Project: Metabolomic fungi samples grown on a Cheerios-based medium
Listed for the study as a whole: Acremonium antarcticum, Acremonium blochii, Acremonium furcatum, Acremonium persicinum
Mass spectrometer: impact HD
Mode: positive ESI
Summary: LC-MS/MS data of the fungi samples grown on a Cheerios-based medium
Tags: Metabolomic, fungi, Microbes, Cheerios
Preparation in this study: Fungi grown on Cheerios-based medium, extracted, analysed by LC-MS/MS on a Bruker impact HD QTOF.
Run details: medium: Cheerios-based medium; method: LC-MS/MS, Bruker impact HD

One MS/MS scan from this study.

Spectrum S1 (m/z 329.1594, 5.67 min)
129.0172 / 100 C5H5O4+
139.0025 / 37
111.0071 / 22 C5H3O3+
183.0636 / 9
109.1031 / 9
109.0648 / 7 C7H9O+
68.9968 / 7 C3HO2+
123.0421 / 7
97.0667 / 6
119.0870 / 6
Annotation: Tentative composition C16H25O7+.
